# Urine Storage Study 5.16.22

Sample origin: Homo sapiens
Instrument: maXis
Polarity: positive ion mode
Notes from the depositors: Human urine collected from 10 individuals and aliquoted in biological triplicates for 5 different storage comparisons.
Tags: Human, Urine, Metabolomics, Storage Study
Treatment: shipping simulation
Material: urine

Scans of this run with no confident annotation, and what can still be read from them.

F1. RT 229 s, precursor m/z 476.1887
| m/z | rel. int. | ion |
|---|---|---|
| 102.0547 | 5 | C4H8NO2+ |
| 119.0835 | 10 | C9H11+ |
| 123.0390 | 5 |  |
| 133.0623 | 10 |  |
| 135.0820 | 5 |  |
| 147.0800 | 8 | C10H11O+ |
| 201.0595 | 9 | C5H13O8+ |
| 257.1886 | 7 | C18H25O+ |
| 300.1558 | 100 |  |
| 301.1597 | 20 |  |
| 302.1597 | 7 |  |
| 476.1859 | 12 | precursor |
Assignment: Likely formula C22H31NO9 ([M+Na]+, ion C22H31NNaO9+). This ion alone may not settle the call.

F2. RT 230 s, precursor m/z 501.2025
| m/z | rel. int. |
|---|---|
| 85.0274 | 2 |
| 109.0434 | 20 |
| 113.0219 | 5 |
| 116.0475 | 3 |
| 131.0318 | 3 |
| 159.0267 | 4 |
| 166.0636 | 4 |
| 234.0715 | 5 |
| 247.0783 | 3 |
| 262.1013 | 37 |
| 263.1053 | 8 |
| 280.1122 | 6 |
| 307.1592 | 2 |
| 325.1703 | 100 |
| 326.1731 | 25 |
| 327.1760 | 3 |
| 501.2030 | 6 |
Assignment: Likely formula C26H29FN2O7 ([M+H]+, ion C26H30FN2O7+).

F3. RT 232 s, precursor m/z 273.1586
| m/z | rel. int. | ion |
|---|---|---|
| 84.0799 | 28 | C5H10N+ |
| 129.0678 | 4 | C10H9+ |
| 130.0481 | 5 |  |
| 130.0840 | 7 |  |
| 143.0717 | 6 |  |
| 144.0795 | 45 | C10H10N+ |
| 145.0823 | 7 |  |
| 156.0790 | 21 | C11H10N+ |
| 157.0823 | 3 |  |
| 158.0970 | 9 |  |
| 159.1003 | 3 |  |
| 168.0793 | 3 |  |
| 169.0887 | 3 |  |
| 182.0945 | 5 | C13H12N+ |
| 194.0942 | 2 |  |
| 195.1050 | 4 |  |
| 196.1122 | 5 |  |
| 210.1261 | 100 | C15H16N+ |
| 211.1300 | 14 |  |
| 212.1425 | 3 |  |
| 228.1372 | 28 | C15H18NO+ |
| 229.1400 | 5 |  |
| 273.1584 | 8 | precursor |
Assignment: Likely formula C16H20N2O2 ([M+H]+, ion C16H21N2O2+). This scan alone may not settle the call.

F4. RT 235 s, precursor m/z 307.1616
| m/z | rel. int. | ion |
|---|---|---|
| 79.0531 | 5 | C6H7+ |
| 81.0688 | 11 | C6H9+ |
| 85.0273 | 100 | C4H5O2+ |
| 93.0693 | 4 |  |
| 105.0681 | 10 | C8H9+ |
| 107.0854 | 3 |  |
| 121.1000 | 4 | C9H13+ |
| 131.0846 | 5 | C10H11+ |
| 144.0998 | 15 | C7H14NO2+ |
| 147.0792 | 4 | C10H11O+ |
| 149.0941 | 4 |  |
| 157.0479 | 11 | C7H9O4+ |
| 165.0893 | 3 |  |
| 180.0996 | 2 |  |
| 251.1281 | 6 |  |
| 307.1618 | 11 | precursor |
Assignment: Tentative composition C14H24N2NaO4+. This ion alone may not settle the call.

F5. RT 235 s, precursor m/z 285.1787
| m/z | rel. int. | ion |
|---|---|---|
| 69.0697 | 4 | C5H9+ |
| 83.0596 | 9 | C4H7N2+ |
| 84.0424 | 30 |  |
| 85.0272 | 15 | C4H5O2+ |
| 91.0551 | 4 |  |
| 99.0621 | 4 |  |
| 116.0682 | 8 |  |
| 117.0653 | 5 | C4H9N2O2+ |
| 119.0831 | 5 |  |
| 125.0938 | 12 |  |
| 130.0542 | 6 |  |
| 133.0995 | 6 | C10H13+ |
| 142.0476 | 6 | C6H8NO3+ |
| 143.0794 | 21 | C6H11N2O2+ |
| 143.1070 | 5 |  |
| 144.0635 | 100 | C6H10NO3+ |
| 145.0671 | 15 |  |
| 157.0970 | 5 |  |
| 161.0596 | 4 |  |
| 161.0923 | 9 |  |
| 163.0720 | 4 |  |
| 163.1104 | 4 | C11H15O+ |
| 225.1080 | 6 |  |
| 227.1293 | 5 |  |
| 229.1449 | 5 |  |
Assignment: Tentative composition C14H25N2O4+. This scan alone may not settle the call.

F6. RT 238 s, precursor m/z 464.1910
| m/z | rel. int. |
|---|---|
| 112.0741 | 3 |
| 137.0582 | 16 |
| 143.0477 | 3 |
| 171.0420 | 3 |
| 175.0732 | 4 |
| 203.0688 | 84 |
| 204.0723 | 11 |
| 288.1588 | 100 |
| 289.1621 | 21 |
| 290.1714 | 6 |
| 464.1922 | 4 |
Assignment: Composition C23H30NO9+; not identified further.

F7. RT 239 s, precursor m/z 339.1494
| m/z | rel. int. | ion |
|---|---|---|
| 121.0643 | 5 |  |
| 123.1154 | 5 | C9H15+ |
| 172.0355 | 8 |  |
| 227.0748 | 6 |  |
| 228.0792 | 6 |  |
| 248.0855 | 28 | C17H11FN+ |
| 249.0900 | 5 |  |
| 256.0724 | 16 |  |
| 258.0701 | 80 | C18H9FN+ |
| 259.0754 | 16 |  |
| 260.0793 | 6 |  |
| 261.0565 | 16 | C17H8FNO+• |
| 262.0649 | 7 | C17H9FNO+ |
| 276.0798 | 100 | C18H11FNO+ |
| 277.0832 | 19 |  |
| 339.1468 | 55 | precursor |
Assignment: [M+H]+ of C20H19FN2O2; best candidate, uncertain: CN(C)CCCC1(c2ccc(F)cc2)OC(=O)c2cc(C#N)ccc21.
Structure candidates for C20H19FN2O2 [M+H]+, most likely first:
CN(C)CCCC1(c2ccc(F)cc2)OC(=O)c2cc(C#N)ccc21 (0.54)
something else (0.46)

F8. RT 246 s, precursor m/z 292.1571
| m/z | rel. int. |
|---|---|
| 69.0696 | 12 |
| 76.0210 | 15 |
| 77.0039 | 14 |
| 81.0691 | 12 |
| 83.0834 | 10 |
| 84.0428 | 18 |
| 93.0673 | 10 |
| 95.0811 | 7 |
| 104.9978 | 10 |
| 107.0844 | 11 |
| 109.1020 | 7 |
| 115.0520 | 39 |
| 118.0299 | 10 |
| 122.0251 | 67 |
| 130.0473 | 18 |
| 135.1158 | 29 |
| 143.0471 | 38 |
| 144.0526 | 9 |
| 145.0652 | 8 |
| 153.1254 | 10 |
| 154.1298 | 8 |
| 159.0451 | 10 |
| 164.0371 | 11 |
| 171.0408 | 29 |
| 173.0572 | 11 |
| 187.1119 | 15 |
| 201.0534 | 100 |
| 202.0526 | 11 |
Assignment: By mass alone: 135.1158 C10H15+, 107.0844 C8H11+, 84.0428 C4H6NO+, 81.0691 C6H9+, 69.0696 C5H9+. Often a marker: 84.0428 (glutamate or glutamine fragment); isomers are possible.

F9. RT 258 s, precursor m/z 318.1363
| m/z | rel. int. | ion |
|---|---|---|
| 79.0513 | 8 |  |
| 81.0698 | 7 | C6H9+ |
| 84.0419 | 7 |  |
| 95.0444 | 6 |  |
| 95.0860 | 9 |  |
| 96.0888 | 6 |  |
| 104.9979 | 14 |  |
| 107.0467 | 6 |  |
| 109.1013 | 6 |  |
| 110.0976 | 5 |  |
| 116.0155 | 28 | C4H6NOS+ |
| 120.0093 | 6 | C3H6NO2S+ |
| 120.9932 | 26 |  |
| 122.0257 | 44 | C3H8NO2S+ |
| 130.0481 | 28 | C5H8NO3+ |
| 137.0936 | 9 |  |
| 155.1060 | 10 | C9H15O2+ |
| 161.1308 | 8 | C12H17+ |
| 162.0211 | 100 | C5H8NO3S+ |
| 163.1465 | 8 | C12H19+ |
| 164.0164 | 12 |  |
| 165.0924 | 6 | C7H17O2S+ |
Assignment: Tentative composition C14H24NO5S+.

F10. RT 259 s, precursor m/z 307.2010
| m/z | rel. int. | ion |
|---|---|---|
| 83.0845 | 6 | C6H11+ |
| 105.0686 | 2 |  |
| 108.0792 | 3 |  |
| 110.0956 | 3 |  |
| 122.0950 | 91 | C8H12N+ |
| 123.0982 | 7 |  |
| 126.0898 | 7 | C7H12NO+ |
| 136.1101 | 4 | C9H14N+ |
| 164.1057 | 13 | C10H14NO+ |
| 180.0997 | 3 |  |
| 182.1163 | 100 | C10H16NO2+ |
| 183.1200 | 12 |  |
| 247.1802 | 16 |  |
| 248.1830 | 2 |  |
Assignment: Tentative composition C17H27N2O3+.

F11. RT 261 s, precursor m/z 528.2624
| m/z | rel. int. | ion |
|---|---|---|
| 107.0835 | 7 |  |
| 121.1005 | 5 | C9H13+ |
| 145.1007 | 12 | C11H13+ |
| 147.1154 | 9 | C11H15+ |
| 161.1326 | 6 |  |
| 199.1468 | 6 | C15H19+ |
| 201.1626 | 13 | C15H21+ |
| 213.1620 | 9 | C16H21+ |
| 215.1783 | 25 | C16H23+ |
| 227.1414 | 6 | C16H19O+ |
| 227.1786 | 5 | C17H23+ |
| 241.1955 | 6 | C15H29S+ |
| 245.1507 | 8 | C16H21O2+ |
| 255.1752 | 6 | C15H27OS+ |
| 259.1683 | 5 | C17H23O2+ |
| 261.1846 | 5 | C14H29O2S+ |
| 309.2575 | 100 | C20H37S+ |
| 310.2606 | 27 |  |
| 319.2421 | 16 | C21H35S+ |
| 337.2522 | 42 | C21H37OS+ |
| 338.2559 | 11 |  |
| 353.2310 | 10 |  |
| 355.2624 | 80 | C21H39O2S+ |
| 356.2661 | 20 |  |
| 412.2837 | 11 | C23H42NO3S+ |
| 413.2878 | 5 |  |
| 430.2942 | 45 |  |
| 431.2985 | 12 |  |
Assignment: Likely formula C26H41NO8S ([M+H]+, ion C26H42NO8S+).
Structure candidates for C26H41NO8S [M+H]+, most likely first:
CC(CCC(=O)NCC(=O)O)C1CCC2C3CCC4CC(OS(=O)(=O)O)CCC4(C)C3CC(=O)C12C (in silico) (0.12)
something else (0.88)

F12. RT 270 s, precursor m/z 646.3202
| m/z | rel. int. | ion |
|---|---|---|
| 353.1966 | 4 |  |
| 450.3079 | 2 |  |
| 470.2866 | 100 | C28H40NO5+ |
| 471.2916 | 28 |  |
| 472.2901 | 6 |  |
| 646.3190 | 14 | precursor |
Assignment: Tentative composition C32H49NNaO11+. This ion alone may not settle the call.

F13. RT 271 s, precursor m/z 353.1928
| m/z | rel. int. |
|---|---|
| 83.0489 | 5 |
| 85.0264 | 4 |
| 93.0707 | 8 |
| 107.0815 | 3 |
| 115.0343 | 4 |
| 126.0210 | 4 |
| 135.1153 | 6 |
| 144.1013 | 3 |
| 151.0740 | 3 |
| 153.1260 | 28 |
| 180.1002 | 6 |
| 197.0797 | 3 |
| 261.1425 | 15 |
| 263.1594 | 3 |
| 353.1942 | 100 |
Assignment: By mass alone: 144.1013 C7H14NO2+, 135.1153 C10H15+, 83.0489 C5H7O+.

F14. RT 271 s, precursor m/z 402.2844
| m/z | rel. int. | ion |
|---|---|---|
| 81.0685 | 10 | C6H9+ |
| 85.0272 | 10 | C4H5O2+ |
| 93.0667 | 4 |  |
| 95.0835 | 15 |  |
| 97.0994 | 5 | C7H13+ |
| 107.0460 | 5 |  |
| 107.0837 | 9 | C8H11+ |
| 109.0987 | 6 |  |
| 121.0584 | 4 |  |
| 121.0992 | 12 | C9H13+ |
| 135.1141 | 14 |  |
| 137.0575 | 4 | C8H9O2+ |
| 137.1312 | 25 | C10H17+ |
| 144.0996 | 13 | C7H14NO2+ |
| 145.0484 | 4 | C6H9O4+ |
| 155.1417 | 46 | C10H19O+ |
| 156.1466 | 7 |  |
| 163.1474 | 32 | C12H19+ |
| 164.1508 | 4 |  |
| 181.1564 | 6 | C12H21O+ |
| 199.1689 | 21 |  |
| 205.1564 | 5 | C14H21O+ |
| 223.1675 | 4 | C14H23O2+ |
| 241.1854 | 8 |  |
| 325.1978 | 11 | C18H29O5+ |
| 326.2010 | 4 |  |
| 343.2129 | 4 |  |
| 402.2837 | 100 | precursor |
Assignment: Likely formula C21H39NO6 ([M+H]+, ion C21H40NO6+).

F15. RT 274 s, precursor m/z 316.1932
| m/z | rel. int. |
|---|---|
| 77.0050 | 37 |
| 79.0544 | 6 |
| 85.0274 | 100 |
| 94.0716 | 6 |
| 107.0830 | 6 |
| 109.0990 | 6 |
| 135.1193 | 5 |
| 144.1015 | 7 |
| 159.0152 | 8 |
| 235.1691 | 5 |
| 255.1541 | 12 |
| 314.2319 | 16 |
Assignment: Tentative formulas, best first: C16H30NO3S+ 0.69. Top candidate: [M+H]+ of C16H29NO3S. If C16H30NO3S+: peaks explained: 235.1691 C12H27O2S+, 144.1015 C7H14NO2+, 85.0274 C4H5O2+, 79.0544 C6H7+, 77.0050 C2H5OS+.

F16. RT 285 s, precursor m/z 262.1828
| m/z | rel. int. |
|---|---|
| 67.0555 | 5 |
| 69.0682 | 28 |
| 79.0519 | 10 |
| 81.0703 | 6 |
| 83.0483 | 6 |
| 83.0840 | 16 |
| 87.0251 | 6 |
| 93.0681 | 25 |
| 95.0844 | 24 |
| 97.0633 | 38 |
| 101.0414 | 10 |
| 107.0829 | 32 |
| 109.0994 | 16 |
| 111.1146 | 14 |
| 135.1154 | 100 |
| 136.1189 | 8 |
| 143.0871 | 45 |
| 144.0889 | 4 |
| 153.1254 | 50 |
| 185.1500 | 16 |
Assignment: Tentative formulas, best first: C13H28NO2S+ 0.53. Top candidate: [M+H]+ of C13H27NO2S. If C13H28NO2S+: main product ions: 153.1254 C10H17O+, 143.0871 C8H15S+, 135.1154 C10H15+, 109.0994 C8H13+, 101.0414 C5H9S+, 97.0633 C6H9O+, 95.0844 C7H11+, 93.0681 C7H9+, 87.0251 C4H7S+, 83.0840 C6H11+, 83.0483 C5H7O+.

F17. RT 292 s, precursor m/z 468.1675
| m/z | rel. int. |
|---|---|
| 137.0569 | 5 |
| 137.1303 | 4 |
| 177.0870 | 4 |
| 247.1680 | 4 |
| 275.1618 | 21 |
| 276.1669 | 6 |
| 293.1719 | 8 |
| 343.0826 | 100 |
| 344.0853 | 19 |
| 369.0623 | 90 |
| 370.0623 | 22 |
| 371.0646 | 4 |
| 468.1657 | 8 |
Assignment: Likely formula C21H27N5O4S ([M+Na]+, ion C21H27N5NaO4S+).

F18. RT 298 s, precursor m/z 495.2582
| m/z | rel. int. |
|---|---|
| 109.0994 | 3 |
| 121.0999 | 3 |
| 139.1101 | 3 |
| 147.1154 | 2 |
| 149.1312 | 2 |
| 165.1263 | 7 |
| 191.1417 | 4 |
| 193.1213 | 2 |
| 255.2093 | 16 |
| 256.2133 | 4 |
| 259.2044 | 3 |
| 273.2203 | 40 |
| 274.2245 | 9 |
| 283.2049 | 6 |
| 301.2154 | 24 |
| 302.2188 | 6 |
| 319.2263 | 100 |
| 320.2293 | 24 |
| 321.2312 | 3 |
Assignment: Tentative composition C26H39O9+. This ion alone may not settle the call.

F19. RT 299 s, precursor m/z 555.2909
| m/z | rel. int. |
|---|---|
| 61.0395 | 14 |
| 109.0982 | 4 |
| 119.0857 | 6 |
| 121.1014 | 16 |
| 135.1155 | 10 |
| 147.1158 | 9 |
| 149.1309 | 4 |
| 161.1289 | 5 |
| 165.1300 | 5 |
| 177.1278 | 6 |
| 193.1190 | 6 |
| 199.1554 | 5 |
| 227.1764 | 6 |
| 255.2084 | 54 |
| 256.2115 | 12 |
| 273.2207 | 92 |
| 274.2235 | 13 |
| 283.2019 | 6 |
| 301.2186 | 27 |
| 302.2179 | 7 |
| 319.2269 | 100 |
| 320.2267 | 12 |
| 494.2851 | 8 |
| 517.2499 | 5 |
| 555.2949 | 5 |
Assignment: By mass alone: 147.1158 C11H15+, 135.1155 C10H15+.
